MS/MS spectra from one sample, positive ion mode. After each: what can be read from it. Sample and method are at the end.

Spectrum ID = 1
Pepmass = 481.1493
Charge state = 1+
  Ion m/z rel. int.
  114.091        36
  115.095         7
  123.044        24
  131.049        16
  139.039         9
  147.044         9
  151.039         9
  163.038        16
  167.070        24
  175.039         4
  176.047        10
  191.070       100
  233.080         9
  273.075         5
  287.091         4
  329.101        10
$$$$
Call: Low-mass fragments fit 131.049 C9H7O+, 123.044 C7H7O2+, 114.091 C6H12NO+. Observed at 2.9 min.

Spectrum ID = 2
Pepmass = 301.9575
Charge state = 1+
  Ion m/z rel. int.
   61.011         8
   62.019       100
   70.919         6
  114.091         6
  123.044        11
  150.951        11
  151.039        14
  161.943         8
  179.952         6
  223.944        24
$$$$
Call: Likely inorganic or metal-containing ion. Confidence 0.80. Observed at 2.9 min.

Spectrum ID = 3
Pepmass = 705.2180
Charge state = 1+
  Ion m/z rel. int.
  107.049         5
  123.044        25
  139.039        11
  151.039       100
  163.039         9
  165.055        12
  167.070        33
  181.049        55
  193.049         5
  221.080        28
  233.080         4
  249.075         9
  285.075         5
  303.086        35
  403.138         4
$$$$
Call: Low-mass fragments fit 151.039 C8H7O3+, 139.039 C7H7O3+, 123.044 C7H7O2+, 107.049 C7H7O+. Observed at 2.9 min.

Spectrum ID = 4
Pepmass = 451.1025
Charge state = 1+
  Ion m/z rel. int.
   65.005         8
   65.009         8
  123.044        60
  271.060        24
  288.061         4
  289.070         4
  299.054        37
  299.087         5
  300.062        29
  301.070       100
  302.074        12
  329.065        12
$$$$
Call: Low-mass fragments fit 123.044 C7H7O2+. Observed at 3.0 min.

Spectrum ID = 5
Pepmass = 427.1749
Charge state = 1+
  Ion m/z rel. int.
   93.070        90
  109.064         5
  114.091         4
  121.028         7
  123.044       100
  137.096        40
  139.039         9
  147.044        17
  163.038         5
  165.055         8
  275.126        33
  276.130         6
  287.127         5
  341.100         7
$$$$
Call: Low-mass fragments fit 123.044 C7H7O2+, 93.070 C7H9+. Observed at 3.1 min.

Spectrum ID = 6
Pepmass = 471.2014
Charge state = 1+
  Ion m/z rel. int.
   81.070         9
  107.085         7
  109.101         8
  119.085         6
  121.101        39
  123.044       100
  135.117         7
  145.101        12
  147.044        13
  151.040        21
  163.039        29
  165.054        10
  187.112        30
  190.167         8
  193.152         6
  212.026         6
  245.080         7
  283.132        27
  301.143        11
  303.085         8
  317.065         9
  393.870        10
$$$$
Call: Low-mass fragments fit 135.117 C10H15+, 123.044 C7H7O2+, 121.101 C9H13+, 119.085 C9H11+, 109.101 C8H13+, 81.070 C6H9+. Observed at 3.2 min.

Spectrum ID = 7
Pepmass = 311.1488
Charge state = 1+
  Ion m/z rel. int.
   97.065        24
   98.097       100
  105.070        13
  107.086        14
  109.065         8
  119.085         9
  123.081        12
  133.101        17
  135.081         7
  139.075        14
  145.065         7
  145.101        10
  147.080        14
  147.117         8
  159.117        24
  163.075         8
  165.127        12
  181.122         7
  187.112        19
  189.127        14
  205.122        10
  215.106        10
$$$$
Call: Low-mass fragments fit 147.117 C11H15+, 147.080 C10H11O+, 145.065 C10H9O+, 135.081 C9H11O+, 133.101 C10H13+, 123.081 C8H11O+, 119.085 C9H11+, 109.065 C7H9O+, 107.086 C8H11+, 105.070 C8H9+, 98.097 C6H12N+, 97.065 C6H9O+. Observed at 3.2 min.

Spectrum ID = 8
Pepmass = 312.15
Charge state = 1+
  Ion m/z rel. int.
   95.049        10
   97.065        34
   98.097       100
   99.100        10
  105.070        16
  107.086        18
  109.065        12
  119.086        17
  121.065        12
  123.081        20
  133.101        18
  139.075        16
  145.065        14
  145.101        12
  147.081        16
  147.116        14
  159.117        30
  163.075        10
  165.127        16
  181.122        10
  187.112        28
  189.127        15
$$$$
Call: Low-mass fragments fit 159.117 C12H15+, 145.101 C11H13+, 133.101 C10H13+, 119.086 C9H11+, 109.065 C7H9O+, 107.086 C8H11+, 105.070 C8H9+, 98.097 C6H12N+, 97.065 C6H9O+, 95.049 C6H7O+. Observed at 3.2 min.

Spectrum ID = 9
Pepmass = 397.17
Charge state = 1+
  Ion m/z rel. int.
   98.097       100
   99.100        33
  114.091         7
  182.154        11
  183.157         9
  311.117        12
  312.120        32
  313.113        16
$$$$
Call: Low-mass fragments fit 114.091 C6H12NO+, 98.097 C6H12N+. Observed at 3.2 min.

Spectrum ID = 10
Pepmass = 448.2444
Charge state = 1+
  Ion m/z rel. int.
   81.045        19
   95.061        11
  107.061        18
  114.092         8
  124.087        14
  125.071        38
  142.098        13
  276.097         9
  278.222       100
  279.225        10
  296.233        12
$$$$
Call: Low-mass fragments fit 142.098 C6H12N3O+, 125.071 C6H9N2O+, 124.087 C6H10N3+, 114.092 C6H12NO+, 107.061 C6H7N2+, 95.061 C5H7N2+, 81.045 C4H5N2+. Observed at 3.3 min.

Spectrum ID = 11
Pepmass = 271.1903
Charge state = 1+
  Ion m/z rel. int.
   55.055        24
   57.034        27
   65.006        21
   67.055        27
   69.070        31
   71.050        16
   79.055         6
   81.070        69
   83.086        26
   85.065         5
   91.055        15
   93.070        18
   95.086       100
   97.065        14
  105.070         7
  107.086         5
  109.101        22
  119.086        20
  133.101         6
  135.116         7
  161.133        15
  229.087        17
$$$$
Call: Low-mass fragments fit 109.101 C8H13+, 97.065 C6H9O+, 95.086 C7H11+, 93.070 C7H9+, 85.065 C5H9O+, 83.086 C6H11+, 81.070 C6H9+, 79.055 C6H7+, 71.050 C4H7O+, 69.070 C5H9+, 67.055 C5H7+, 55.055 C4H7+. Observed at 3.3 min.

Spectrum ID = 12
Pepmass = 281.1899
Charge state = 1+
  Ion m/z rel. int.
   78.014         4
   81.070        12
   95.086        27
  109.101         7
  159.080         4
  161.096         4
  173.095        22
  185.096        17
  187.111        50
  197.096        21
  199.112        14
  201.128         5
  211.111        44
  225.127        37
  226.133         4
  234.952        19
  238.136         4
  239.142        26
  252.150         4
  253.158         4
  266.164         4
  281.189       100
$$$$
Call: Low-mass fragments fit 161.096 C11H13O+, 159.080 C11H11O+, 109.101 C8H13+, 95.086 C7H11+, 81.070 C6H9+. Observed at 3.3 min.

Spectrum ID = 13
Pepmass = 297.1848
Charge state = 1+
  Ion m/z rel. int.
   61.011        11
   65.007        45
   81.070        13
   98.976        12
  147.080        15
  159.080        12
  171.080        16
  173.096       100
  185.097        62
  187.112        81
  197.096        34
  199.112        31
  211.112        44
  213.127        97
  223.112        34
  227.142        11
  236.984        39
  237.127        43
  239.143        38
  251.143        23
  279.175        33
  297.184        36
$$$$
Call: Low-mass fragments fit 147.080 C10H11O+, 81.070 C6H9+. Observed at 3.4 min.

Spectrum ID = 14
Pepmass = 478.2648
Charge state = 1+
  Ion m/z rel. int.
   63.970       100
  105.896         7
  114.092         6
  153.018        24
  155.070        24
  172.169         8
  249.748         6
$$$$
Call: Low-mass fragments fit 172.169 C10H22NO+, 155.070 C8H11O3+, 114.092 C6H12NO+. Observed at 3.5 min.

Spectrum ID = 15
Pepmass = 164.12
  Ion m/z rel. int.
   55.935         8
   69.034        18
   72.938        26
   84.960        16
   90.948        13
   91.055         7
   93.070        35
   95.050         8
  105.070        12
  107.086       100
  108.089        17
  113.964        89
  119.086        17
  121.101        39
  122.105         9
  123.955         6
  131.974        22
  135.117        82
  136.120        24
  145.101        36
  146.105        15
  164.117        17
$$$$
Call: Low-mass fragments fit 135.117 C10H15+, 121.101 C9H13+, 119.086 C9H11+, 107.086 C8H11+, 105.070 C8H9+, 95.050 C6H7O+, 93.070 C7H9+, 91.055 C7H7+. Observed at 3.7 min.

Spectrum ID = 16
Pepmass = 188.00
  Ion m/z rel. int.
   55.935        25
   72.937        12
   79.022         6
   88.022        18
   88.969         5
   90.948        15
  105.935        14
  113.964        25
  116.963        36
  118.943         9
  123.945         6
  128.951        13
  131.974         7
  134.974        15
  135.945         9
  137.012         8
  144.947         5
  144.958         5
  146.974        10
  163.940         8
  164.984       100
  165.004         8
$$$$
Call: Likely inorganic or metal-containing ion. Confidence 0.80. Observed at 3.8 min.

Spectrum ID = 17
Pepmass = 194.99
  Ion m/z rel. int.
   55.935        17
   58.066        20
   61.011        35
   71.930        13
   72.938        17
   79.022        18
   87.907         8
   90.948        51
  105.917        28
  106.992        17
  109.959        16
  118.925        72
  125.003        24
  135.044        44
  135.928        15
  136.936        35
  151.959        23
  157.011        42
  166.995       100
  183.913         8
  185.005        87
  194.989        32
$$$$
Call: Likely inorganic or metal-containing ion. Confidence 0.80. Observed at 4.1 min.

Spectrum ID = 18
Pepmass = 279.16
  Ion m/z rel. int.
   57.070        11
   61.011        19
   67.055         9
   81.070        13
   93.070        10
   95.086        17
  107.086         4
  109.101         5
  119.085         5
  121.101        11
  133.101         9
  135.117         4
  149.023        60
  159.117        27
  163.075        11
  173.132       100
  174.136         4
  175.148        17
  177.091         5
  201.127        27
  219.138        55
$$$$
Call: Low-mass fragments fit 149.023 C8H5O3+, 133.101 C10H13+, 121.101 C9H13+, 95.086 C7H11+, 93.070 C7H9+, 81.070 C6H9+, 67.055 C5H7+, 57.070 C4H9+. Commonly read as 149.023 (phthalate), though other structures fit. Observed at 4.5 min.

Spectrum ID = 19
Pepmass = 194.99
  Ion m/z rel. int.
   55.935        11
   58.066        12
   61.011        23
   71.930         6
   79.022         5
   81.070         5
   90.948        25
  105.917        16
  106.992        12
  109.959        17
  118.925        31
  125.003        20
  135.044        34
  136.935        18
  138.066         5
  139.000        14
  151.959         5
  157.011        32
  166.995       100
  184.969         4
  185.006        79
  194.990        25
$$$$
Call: Likely inorganic or metal-containing ion. Confidence 0.80. Observed at 4.6 min.

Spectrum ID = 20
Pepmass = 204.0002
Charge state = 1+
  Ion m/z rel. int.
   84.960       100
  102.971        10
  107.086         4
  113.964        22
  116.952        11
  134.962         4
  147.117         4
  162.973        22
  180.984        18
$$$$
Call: Likely inorganic or metal-containing ion. Confidence 0.80. Observed at 4.8 min.

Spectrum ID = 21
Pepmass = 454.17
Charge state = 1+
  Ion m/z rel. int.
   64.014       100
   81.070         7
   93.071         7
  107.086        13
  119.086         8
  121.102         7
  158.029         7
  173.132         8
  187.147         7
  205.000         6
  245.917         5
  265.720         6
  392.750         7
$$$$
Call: Low-mass fragments fit 121.102 C9H13+, 119.086 C9H11+, 107.086 C8H11+, 81.070 C6H9+. Observed at 4.8 min.

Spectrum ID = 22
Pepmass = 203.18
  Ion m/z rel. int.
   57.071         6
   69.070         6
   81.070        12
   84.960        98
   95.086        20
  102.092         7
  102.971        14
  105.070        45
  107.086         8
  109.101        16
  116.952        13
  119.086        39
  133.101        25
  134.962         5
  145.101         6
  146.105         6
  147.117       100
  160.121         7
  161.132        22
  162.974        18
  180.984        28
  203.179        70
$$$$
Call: Low-mass fragments fit 161.132 C12H17+, 147.117 C11H15+, 145.101 C11H13+, 133.101 C10H13+, 119.086 C9H11+, 109.101 C8H13+, 107.086 C8H11+, 105.070 C8H9+, 95.086 C7H11+, 81.070 C6H9+, 69.070 C5H9+. Observed at 5.0 min.

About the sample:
Organism: Euphorbiaceae
MS platform: Q-Exactive Plus
Preparation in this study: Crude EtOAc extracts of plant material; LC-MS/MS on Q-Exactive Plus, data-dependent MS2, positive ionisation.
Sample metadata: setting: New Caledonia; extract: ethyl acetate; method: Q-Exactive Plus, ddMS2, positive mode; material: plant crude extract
Project: New Caledonian Euphorbiaceae part2
Accession: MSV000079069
